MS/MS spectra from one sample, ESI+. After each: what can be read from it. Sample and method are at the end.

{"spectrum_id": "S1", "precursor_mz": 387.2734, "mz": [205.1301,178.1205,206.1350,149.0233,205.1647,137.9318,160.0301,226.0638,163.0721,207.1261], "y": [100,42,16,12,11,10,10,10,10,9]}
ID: Best ion formula, uncertain: C20H36N4NaO2+. This scan alone may not settle the call. (p = 0.76). Retention time: 231 s.

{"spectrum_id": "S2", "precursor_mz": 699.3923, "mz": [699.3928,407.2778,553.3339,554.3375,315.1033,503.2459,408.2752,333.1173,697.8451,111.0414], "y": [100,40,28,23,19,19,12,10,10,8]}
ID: Ion C34H60NaO13+, likely [M+Na]+ of C34H60O13; structure open. Class: Fatty Acyls. This scan alone may not settle the call. (p = 0.92). Retention time: 437 s.
Chance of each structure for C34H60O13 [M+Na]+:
- CCCCCCCC=CC(CC(=O)O)OC(=O)CC(CCCCCCC)OC1OC(C)C(O)C(O)C1OC1OC(C)C(O)C(O)C1O (in silico) 0.11
- none of these 0.89

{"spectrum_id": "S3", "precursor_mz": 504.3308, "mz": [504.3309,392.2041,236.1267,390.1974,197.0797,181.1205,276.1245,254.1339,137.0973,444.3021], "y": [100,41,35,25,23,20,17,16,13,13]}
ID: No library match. No formula scored well. By mass alone: 137.0973 C9H13O+. Retention time: 520 s.

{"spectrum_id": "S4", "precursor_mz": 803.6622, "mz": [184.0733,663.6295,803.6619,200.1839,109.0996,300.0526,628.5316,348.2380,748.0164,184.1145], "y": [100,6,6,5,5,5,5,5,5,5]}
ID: Tentatively the lipid SM 40:1;O3 (C45H91N2O7P, [M+H]+). (p = 0.58). Retention time: 550 s.

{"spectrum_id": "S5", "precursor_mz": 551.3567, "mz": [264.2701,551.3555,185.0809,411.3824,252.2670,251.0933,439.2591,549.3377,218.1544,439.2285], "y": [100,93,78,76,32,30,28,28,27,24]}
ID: Best ion formula, uncertain: C29H52NaO8+. This scan alone may not settle the call. Retention time: 559 s.

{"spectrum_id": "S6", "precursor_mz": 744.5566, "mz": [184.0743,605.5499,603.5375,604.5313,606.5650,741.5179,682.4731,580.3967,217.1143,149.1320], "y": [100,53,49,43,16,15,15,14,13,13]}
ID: Best ion formula, uncertain: C41H79NO8P+. (p = 0.84). Retention time: 567 s.

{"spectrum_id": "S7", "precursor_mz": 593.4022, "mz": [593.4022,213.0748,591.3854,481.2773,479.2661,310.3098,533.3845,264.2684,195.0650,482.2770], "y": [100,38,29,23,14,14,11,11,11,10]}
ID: Best ion formula, uncertain: C32H58NaO8+. Retention time: 607 s.

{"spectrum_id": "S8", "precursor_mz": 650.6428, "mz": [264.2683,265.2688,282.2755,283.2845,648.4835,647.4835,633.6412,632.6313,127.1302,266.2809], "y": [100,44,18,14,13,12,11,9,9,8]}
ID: Fragment formulas: 632.6313 C42H82NO2+, 264.2683 C18H34N+. Ion C42H84NO3+, likely [M+H]+ of C42H83NO3; structure open. Class: Sphingolipids. (p = 0.84). Retention time: 618 s.

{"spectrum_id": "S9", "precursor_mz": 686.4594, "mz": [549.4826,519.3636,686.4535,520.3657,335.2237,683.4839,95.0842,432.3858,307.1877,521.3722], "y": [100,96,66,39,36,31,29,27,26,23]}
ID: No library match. No formula scored well. Retention time: 626 s.

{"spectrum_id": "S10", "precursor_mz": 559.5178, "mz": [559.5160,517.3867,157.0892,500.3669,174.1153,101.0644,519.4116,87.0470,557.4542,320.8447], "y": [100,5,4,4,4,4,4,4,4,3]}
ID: Composition C34H68N2NaO2+; not identified further. This ion alone may not settle the call. Retention time: 631 s.

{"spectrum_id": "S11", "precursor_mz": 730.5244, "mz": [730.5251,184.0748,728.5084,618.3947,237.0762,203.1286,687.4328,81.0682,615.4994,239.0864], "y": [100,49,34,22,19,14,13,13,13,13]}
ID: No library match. Ranked ion formulas (unconfirmed): C41H73NNaO8+ (78% of fragment height). Retention time: 653 s.

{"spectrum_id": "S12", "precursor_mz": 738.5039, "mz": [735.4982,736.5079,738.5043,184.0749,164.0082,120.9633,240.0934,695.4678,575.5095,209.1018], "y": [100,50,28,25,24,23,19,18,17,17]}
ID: Best ion formula, uncertain: C39H74NNaO8P+. Retention time: 657 s.

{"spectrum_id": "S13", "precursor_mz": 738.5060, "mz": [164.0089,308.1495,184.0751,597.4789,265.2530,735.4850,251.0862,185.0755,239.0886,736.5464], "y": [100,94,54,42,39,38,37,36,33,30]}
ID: Best ion formula, uncertain: C39H74NNaO8P+. This scan alone may not settle the call. (p = 0.60). Retention time: 669 s.

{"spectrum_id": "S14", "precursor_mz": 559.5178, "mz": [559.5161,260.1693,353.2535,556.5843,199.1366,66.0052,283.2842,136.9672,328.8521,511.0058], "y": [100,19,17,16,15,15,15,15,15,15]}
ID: Best ion formula, uncertain: C34H68N2NaO2+. This ion alone may not settle the call. Much of the strong signal is not assigned to this ion. Retention time: 672 s.

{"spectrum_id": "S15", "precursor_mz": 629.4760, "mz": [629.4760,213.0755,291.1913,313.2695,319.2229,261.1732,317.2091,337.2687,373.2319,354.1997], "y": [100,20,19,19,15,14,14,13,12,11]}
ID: Best ion formula, uncertain: C37H66NaO6+. This scan alone may not settle the call. Retention time: 673 s.

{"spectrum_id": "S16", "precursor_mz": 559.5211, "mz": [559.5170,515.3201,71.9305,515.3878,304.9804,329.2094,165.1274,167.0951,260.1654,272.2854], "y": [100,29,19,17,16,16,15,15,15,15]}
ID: Best ion formula, uncertain: C34H68N2NaO2+. This ion alone may not settle the call. Retention time: 674 s.

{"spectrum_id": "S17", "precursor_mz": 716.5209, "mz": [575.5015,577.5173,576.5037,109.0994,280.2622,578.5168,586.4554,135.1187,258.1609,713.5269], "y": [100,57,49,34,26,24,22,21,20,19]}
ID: Fragments: 577.5173 C37H69O4+, 575.5015 C37H67O4+. Best ion formula, uncertain: C39H75NO8P+. (p = 0.83). Retention time: 704 s.

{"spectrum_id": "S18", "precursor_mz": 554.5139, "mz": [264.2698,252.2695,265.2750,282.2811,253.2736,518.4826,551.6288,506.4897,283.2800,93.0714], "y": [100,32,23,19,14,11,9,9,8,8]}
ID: Ion C34H68NO4+, likely [M+H]+ of C34H67NO4; structure open. (p = 0.85). Retention time: 711 s.

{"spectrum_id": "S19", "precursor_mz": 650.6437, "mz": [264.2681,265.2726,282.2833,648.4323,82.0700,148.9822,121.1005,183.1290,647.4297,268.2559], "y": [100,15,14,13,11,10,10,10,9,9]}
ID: Fragment formulas: 264.2681 C18H34N+, 121.1005 C9H13+. Likely the lipid Cer 42:1;O2 (C42H83NO3, [M+H]+). (p = 0.75). Retention time: 742 s.

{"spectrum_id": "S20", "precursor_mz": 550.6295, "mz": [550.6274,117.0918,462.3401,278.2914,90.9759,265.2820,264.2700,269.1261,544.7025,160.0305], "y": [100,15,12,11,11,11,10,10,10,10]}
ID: Best ion formula, uncertain: C38H80N+. Retention time: 743 s.

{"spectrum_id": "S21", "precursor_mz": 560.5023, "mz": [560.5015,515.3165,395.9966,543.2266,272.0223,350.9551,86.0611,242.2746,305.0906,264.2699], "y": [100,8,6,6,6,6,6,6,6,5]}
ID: Composition C34H67NNaO3+; not identified further. This ion alone may not settle the call. Retention time: 753 s.

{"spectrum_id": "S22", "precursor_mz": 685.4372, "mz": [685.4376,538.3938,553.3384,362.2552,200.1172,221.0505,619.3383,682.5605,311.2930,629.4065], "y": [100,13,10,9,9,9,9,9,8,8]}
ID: Composition C42H63NaO4P+; not identified further. This ion alone may not settle the call. Retention time: 767 s.

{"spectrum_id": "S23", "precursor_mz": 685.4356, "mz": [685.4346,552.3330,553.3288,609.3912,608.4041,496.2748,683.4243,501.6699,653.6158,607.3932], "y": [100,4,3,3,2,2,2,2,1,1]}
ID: Composition C42H63NaO4P+; not identified further. This ion alone may not settle the call. Retention time: 770 s.

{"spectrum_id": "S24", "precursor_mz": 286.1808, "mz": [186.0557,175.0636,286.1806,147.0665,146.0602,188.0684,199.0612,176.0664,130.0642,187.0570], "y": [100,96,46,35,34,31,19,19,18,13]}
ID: Ion C18H24NO2+, likely [M+H]+ of C18H23NO2; structure open. Class: Quinolines and derivatives. (p = 0.82). Retention time: 787 s.
Chance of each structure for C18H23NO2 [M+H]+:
- 1-hydroxy-2-(non-1-en-1-yl)quinolin-4-one, CCCCCCCC=Cc1cc(=O)c2ccccc2n1O 0.25
- none of these 0.75

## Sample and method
Study organism: Homo sapiens
Instrument: maXis
Preparation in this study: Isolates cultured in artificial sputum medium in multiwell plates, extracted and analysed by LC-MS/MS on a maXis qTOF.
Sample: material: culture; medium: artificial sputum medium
Title: CF Strains ASM Media
Tags: Cystic Fibrosis, isolates, pathogen
